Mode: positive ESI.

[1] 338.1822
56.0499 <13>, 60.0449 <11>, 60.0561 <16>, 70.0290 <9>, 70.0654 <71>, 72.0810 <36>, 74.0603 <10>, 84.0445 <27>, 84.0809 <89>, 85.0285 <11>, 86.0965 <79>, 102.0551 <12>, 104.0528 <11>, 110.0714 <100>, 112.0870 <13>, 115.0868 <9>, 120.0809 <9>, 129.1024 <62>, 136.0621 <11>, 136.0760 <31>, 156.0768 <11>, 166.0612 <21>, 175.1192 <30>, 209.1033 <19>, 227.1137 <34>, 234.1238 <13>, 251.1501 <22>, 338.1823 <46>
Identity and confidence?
Tentatively Kyotorphin, N=C(N)NCCCC(NC(=O)C(N)Cc1ccc(O)cc1)C(=O)O or a related isomer (C15H23N5O4, [M+H]+). Confidence 0.50. Retention 0.3 min.
Annotated peaks: 338.1823: C15H24N5O4+ (precursor); 251.1501: C12H19N4O2+ (C3H5NO2 lost); 234.1238: C12H16N3O2+ (C3H8N2O2 lost); 227.1137: C9H15N4O3+ (C6H9NO lost); 209.1033: C9H13N4O2+ (C6H11NO2 lost); 175.1192: C6H15N4O2+ (C9H9NO2 lost); 166.0612: C7H8N3O2+ (C8H16N2O2 lost); 156.0768: C6H10N3O2+ (C9H14N2O2 lost); 136.0760: C8H10NO+; 136.0621: C5H6N5+; 129.1024: C6H13N2O+; 120.0809: C8H10N+; 115.0868: C5H11N2O+; 112.0870: C5H10N3+; 110.0714: C5H8N3+; 102.0551: C4H8NO2+; 86.0965: C5H12N+; 85.0285: C4H5O2+; 84.0809: C5H10N+; 84.0445: C4H6NO+; 74.0603: C3H8NO+; 72.0810: C4H10N+; 70.0654: C4H8N+; 70.0290: C3H4NO+; 60.0449: C2H6NO+; 56.0499: C3H6N+
Possible structures for C15H23N5O4 [M+H]+ (probability): 34% Kyotorphin, N=C(N)NCCCC(NC(=O)C(N)Cc1ccc(O)cc1)C(=O)O; 26% Arginyltyrosine, N=C(N)NCCCC(N)C(=O)NC(Cc1ccc(O)cc1)C(=O)O; 40% other

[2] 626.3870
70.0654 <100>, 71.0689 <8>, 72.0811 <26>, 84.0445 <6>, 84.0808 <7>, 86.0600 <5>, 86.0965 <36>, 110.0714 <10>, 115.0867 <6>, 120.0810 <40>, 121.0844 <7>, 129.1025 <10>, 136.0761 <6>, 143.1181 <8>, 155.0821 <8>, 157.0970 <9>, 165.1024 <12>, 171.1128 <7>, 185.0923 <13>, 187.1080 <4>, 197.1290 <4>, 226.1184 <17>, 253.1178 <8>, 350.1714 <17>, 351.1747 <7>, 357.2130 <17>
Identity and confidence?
Tentative composition C29H52N7O8+. Confidence 0.53. Retention 2.8 min.
Annotated peaks: 357.2130: C16H29N4O5+; 350.1714: C17H24N3O5+; 253.1178: C12H17N2O4+; 226.1184: C10H16N3O3+; 197.1290: C10H17N2O2+; 187.1080: C8H15N2O3+; 185.0923: C8H13N2O3+; 171.1128: C8H15N2O2+; 165.1024: C9H13N2O+; 157.0970: C7H13N2O2+; 155.0821: C7H11N2O2+; 143.1181: C7H15N2O+; 136.0761: C8H10NO+; 129.1025: C6H13N2O+; 120.0810: C8H10N+; 115.0867: C5H11N2O+; 110.0714: C5H8N3+; 86.0965: C5H12N+; 86.0600: C4H8NO+; 84.0808: C5H10N+; 84.0445: C4H6NO+; 72.0811: C4H10N+; 70.0654: C4H8N+

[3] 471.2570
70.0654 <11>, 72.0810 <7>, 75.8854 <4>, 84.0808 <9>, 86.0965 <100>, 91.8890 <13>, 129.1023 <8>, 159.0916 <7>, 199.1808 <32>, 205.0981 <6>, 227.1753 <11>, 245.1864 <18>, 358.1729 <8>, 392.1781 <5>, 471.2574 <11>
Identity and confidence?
Ion C23H36N4NaO5+, likely [M+Na]+ of C23H36N4O5; structure open. Another ion of the same compound would help confirm this. Confidence 0.84. Retention 3.2 min.
Annotated peaks: 471.2574: C23H36N4NaO5+ (precursor); 358.1729: C17H25N3NaO4+ (C6H11NO lost); 245.1864: C12H25N2O3+; 227.1753: C12H23N2O2+; 199.1808: C11H23N2O+; 159.0916: C10H11N2+; 129.1023: C6H13N2O+; 86.0965: C5H12N+; 84.0808: C5H10N+; 72.0810: C4H10N+; 70.0654: C4H8N+

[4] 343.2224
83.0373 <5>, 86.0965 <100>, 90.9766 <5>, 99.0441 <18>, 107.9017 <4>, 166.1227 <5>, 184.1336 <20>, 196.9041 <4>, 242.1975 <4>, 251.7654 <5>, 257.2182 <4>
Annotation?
Ion C17H31N2O5+, likely [M+H]+ of C17H30N2O5; structure open. Likely class: Carboxylic acids and derivatives. Confidence 0.89. Retention 3.4 min.
Annotated peaks: 184.1336: C10H18NO2+ (C7H13NO3 lost); 166.1227: C10H16NO+ (C7H15NO4 lost); 99.0441: C5H7O2+; 86.0965: C5H12N+

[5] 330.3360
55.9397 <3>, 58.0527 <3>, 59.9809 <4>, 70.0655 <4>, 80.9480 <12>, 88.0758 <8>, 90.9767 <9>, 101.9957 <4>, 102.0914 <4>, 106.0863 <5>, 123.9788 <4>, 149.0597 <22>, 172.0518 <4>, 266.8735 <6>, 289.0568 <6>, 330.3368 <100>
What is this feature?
The ion is C20H44NO2+. Retention 5.1 min.

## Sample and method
Species: Paraprevotella clara
Instrument: Q Exactive
Preparation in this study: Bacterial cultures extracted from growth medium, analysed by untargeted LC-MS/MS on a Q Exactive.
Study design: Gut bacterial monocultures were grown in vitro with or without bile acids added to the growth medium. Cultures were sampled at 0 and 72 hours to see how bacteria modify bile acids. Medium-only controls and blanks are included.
Strain: G000436895 | Paraprevotella clara DSM 19731
Material: bacterial culture
Time: 0 h
Treatment: no bile acids (control)
Project: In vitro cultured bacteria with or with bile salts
Tags: Bile acids, Mono-culture
